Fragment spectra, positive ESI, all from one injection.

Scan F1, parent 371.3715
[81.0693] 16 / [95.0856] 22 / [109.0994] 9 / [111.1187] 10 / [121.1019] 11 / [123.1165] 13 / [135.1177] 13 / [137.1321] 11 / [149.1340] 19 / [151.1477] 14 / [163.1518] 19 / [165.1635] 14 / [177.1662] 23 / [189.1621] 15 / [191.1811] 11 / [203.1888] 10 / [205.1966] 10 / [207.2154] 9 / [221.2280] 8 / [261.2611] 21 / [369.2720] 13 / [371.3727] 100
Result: Small ions: 151.1477 C11H19+, 137.1321 C10H17+, 123.1165 C9H15+, 95.0856 C7H11+, 81.0693 C6H9+. tR 571 s.

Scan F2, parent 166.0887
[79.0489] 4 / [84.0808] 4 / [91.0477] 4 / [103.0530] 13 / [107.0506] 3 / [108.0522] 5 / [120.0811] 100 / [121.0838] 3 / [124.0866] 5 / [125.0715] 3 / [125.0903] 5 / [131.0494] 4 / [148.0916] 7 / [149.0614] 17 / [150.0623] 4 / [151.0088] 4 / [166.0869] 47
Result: Neutral losses: NH3 to 149.0614. tR 589 s.

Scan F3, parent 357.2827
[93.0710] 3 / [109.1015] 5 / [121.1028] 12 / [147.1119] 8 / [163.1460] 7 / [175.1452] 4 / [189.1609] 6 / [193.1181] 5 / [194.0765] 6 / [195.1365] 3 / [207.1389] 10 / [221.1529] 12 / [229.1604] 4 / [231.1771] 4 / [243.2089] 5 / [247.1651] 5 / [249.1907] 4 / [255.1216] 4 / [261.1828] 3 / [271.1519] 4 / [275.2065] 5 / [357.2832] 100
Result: Small ions: 147.1119 C6H15N2O2+. tR 598 s.

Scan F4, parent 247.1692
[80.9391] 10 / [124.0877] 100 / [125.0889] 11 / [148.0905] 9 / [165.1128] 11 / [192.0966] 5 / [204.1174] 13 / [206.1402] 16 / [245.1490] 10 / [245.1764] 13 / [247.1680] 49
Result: Ion formula probably C16H23O2+. A better scan would help confirm this. Confidence 0.90. tR 599 s.

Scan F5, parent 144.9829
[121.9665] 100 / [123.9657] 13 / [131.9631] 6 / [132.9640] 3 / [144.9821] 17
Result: Likely inorganic or metal-containing ion. Confidence 0.80. tR 601 s.

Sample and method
Organism or sample type: Homo sapiens
Acquired on: maXis
Study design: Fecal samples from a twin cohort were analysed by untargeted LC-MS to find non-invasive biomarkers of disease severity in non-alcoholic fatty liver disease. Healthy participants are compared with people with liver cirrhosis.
Extract: methanol-water (1:1)
Material: feces
Method: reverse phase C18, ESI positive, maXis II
Clinical group: liver cirrhosis
Study: twin study
Repository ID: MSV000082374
